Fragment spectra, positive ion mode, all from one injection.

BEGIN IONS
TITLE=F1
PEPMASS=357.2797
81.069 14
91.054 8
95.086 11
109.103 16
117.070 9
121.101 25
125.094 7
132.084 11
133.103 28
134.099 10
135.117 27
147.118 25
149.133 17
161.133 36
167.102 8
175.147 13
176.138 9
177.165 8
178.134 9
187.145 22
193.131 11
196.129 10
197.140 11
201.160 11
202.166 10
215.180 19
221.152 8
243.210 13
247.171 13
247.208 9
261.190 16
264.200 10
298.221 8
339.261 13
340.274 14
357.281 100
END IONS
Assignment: Low-mass fragments fit 161.133 C12H17+, 149.133 C11H17+, 135.117 C10H15+, 121.101 C9H13+, 117.070 C9H9+, 95.086 C7H11+, 91.054 C7H7+, 81.069 C6H9+. Often a marker: 91.054 (benzyl or tropylium); isomers are possible. Retention 497 s.

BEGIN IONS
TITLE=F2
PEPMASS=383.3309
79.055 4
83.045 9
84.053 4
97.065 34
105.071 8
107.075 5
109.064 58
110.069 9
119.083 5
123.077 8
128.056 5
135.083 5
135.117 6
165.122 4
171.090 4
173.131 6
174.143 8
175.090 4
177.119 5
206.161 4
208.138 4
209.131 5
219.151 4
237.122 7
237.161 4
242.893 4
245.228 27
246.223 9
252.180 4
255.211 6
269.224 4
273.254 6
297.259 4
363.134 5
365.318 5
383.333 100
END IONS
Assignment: Tentative composition C27H43O+. Likely class: Steroids and steroid derivatives. Estimated probability 0.88. Retention 504 s.
Fragment ions: 79.055 C6H7+; 97.065 C6H9O+; 109.064 C7H9O+; 135.117 C10H15+; 173.131 C13H17+; 209.131 C16H17+; 255.211 C19H27+; 297.259 C22H33+ loss of C5H10O; 365.318 C27H41+ loss of H2O; 383.333 C27H43O+ precursor
Possible structures for C27H42O [M+H]+ (probability): CC(=CCCC(C)C)C1CCC2C3CCC4=CC(=O)CCC4(C)C3CCC12C (0.05); CC(C)CCCC(C)C1=CCC2C3CCC4=CC(=O)CCC4(C)C3CCC12C (0.04); CCC(C)C=CC(C)C1CCC2C3CCC4=CC(=O)CCC4(C)C3CCC12C (0.03); something else (0.88)

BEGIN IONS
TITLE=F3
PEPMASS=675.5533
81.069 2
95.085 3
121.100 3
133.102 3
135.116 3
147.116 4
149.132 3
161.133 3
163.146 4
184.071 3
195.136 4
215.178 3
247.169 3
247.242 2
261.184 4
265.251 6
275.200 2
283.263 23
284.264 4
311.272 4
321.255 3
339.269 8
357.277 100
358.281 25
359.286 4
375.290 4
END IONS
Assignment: Ion C42H75O6+, likely [M+H]+ of C42H74O6; structure open. Likely class: Steroids and steroid derivatives. Estimated probability 0.89. Retention 507 s.
Fragment ions: 147.116 C11H15+; 261.184 C17H25O2+; 265.251 C18H33O+; 283.263 C18H35O2+; 339.269 C24H35O+; 357.277 C24H37O2+; 375.290 C24H39O3+
Possible structures for C42H74O6 [M+H]+ (probability): CCCCCCC(O)CCCCCCCCCCC(=O)OC1CCC2(C)C(CCC3C2CC(O)C2(C)C(C(C)CCC(=O)O)CCC32)C1 (in silico) (0.08); CCCCCCC(O)CCCCCCCCCCC(=O)OC1CCC2(C)C(C1)CC(O)C1C2CCC2(C)C(C(C)CCC(=O)O)CCC12 (in silico) (0.06); something else (0.86)

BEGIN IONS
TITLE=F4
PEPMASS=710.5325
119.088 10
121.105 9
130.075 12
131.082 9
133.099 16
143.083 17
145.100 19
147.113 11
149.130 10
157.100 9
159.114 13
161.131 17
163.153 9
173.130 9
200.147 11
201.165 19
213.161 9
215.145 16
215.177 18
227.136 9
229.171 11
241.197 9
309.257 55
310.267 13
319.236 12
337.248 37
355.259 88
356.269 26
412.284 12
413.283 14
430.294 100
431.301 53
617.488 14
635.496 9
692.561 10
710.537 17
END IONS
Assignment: Ion C44H72NO6+, likely [M+H]+ of C44H71NO6; structure open. Estimated probability 0.89. Retention 507 s.
Fragment ions: 145.100 C11H13+; 157.100 C12H13+; 201.165 C15H21+; 309.257 C23H33+; 310.267 C23H34+•; 356.269 C24H36O2+•; 412.284 C26H38NO3+; 430.294 C26H40NO4+; 431.301 C26H41NO4+•; 617.488 C42H65O3+ loss of C2H7NO3; 710.537 C44H72NO6+ precursor
Possible structures for C44H71NO6 [M+H]+ (probability): CCCCCC=CCC=CCCCCCCCC(=O)OC1CCC2(C)C(CCC3C2CC(=O)C2(C)C(C(C)CCC(=O)NCC(=O)O)CCC32)C1 (in silico) (0.16); something else (0.84)

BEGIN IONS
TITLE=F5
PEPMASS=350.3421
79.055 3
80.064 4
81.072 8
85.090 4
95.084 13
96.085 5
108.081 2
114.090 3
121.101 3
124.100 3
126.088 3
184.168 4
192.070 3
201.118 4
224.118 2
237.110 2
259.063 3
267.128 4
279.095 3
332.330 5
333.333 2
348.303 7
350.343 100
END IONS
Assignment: Tentative composition C23H44NO+. This scan alone may not settle the call. Retention 509 s.

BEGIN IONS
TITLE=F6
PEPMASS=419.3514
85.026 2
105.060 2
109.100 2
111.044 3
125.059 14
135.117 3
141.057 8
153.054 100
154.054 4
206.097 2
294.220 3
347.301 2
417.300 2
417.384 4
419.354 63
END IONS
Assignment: Tentative composition C27H47O3+. This scan alone may not settle the call. Estimated probability 0.78. Retention 514 s.
Fragment ions: 125.059 C7H9O2+; 153.054 C8H9O3+; 419.354 C27H47O3+ precursor

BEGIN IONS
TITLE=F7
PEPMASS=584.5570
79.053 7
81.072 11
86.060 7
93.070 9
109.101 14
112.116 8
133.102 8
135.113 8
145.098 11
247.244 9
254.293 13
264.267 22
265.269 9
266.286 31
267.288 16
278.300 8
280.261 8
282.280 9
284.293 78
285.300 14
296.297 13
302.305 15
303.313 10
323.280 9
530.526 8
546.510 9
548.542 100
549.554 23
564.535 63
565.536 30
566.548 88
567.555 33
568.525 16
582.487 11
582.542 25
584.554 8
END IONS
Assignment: Tentatively the lipid Cer 36:0;O3 (C36H73NO4, [M+H]+). Estimated probability 0.58. Retention 516 s.
Fragment ions: 79.053 C6H7+; 86.060 C4H8NO+; 93.070 C7H9+; 109.101 C8H13+; 133.102 C10H13+; 264.267 C18H34N+; 280.261 C18H34NO+; 282.280 C18H36NO+; 284.293 C18H38NO+; 302.305 C18H40NO2+; 530.526 C36H68NO+ loss of 3 H2O; 548.542 C36H70NO2+ loss of 2 H2O; 566.548 C36H72NO3+ loss of H2O; 568.525 C35H70NO4+ loss of CH4; 584.554 C36H74NO4+ precursor

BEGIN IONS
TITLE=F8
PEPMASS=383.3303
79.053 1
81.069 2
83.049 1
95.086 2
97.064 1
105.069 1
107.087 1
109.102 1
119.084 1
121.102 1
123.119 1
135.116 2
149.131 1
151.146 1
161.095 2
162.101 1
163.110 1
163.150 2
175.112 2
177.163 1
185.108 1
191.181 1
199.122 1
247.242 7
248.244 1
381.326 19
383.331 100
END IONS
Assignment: Tentative composition C27H43O+. Retention 525 s.

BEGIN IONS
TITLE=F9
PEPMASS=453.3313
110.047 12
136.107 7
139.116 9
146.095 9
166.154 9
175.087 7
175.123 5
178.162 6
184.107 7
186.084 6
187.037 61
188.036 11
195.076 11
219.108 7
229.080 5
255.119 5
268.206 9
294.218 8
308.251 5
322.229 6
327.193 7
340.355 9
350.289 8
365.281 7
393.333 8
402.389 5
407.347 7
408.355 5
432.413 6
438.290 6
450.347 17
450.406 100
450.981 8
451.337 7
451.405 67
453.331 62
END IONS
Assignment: Tentative composition C28H46NaO3+. Another ion of the same compound would help confirm this. Much of the strong signal is not assigned to this ion. Retention 528 s.

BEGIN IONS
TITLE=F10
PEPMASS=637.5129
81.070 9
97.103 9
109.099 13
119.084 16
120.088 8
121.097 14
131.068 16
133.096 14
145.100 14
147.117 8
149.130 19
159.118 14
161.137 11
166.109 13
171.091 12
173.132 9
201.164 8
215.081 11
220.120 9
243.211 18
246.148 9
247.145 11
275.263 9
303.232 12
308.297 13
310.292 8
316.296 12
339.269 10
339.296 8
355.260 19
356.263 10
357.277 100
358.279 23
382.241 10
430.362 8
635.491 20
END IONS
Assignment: Low-mass fragments fit 173.132 C13H17+, 147.117 C11H15+, 145.100 C11H13+, 133.096 C5H13N2O2+, 81.070 C6H9+. Retention 546 s.

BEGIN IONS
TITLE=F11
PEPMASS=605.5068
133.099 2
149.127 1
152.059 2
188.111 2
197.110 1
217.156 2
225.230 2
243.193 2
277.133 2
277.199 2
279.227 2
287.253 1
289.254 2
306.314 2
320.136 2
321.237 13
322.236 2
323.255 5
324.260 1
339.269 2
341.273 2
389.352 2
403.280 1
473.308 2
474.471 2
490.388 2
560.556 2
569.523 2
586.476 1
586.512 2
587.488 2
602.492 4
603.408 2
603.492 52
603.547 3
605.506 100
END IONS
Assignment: Tentative composition C36H70NaO5+. Another ion of the same compound would help confirm this. Retention 550 s.

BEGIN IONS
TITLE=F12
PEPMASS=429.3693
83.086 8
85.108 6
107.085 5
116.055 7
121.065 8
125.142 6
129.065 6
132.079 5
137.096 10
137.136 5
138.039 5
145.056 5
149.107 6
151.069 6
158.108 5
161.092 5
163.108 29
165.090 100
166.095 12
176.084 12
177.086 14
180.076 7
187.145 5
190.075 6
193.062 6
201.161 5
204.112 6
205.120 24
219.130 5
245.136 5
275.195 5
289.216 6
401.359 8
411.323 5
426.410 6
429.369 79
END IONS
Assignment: Tentative composition C29H49O2+. This scan alone may not settle the call. Estimated probability 0.89. Retention 555 s.
Fragment ions: 83.086 C6H11+; 107.085 C8H11+; 121.065 C8H9O+; 137.096 C9H13O+; 165.090 C10H13O2+; 289.216 C19H29O2+; 429.369 C29H49O2+ precursor

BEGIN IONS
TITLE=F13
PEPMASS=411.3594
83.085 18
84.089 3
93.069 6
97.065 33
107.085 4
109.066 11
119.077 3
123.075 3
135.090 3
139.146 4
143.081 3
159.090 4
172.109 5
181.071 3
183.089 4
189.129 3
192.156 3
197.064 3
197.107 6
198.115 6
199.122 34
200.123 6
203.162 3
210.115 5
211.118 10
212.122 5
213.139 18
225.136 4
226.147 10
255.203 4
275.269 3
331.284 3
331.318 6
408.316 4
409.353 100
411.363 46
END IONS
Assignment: Tentative composition C29H47O+. This scan alone may not settle the call. Much of the strong signal is not assigned to this ion. Retention 558 s.

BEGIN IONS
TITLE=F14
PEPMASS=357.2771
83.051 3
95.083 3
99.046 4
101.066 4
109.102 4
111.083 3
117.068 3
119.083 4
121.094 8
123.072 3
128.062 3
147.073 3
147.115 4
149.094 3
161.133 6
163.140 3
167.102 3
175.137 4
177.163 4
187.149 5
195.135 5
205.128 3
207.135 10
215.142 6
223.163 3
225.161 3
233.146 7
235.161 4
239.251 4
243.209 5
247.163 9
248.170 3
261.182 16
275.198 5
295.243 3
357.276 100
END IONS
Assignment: Ion formula C24H37O2+; adduct and structure open. This scan alone may not settle the call. Retention 561 s.

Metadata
Source: Homo sapiens
Instrument: maXis
Study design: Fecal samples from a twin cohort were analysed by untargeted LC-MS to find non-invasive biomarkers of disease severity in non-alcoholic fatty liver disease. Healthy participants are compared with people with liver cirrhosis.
Clinical group: healthy
Material: feces
Method: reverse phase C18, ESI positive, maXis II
Extract: methanol-water (1:1)
Study: twin study
MassIVE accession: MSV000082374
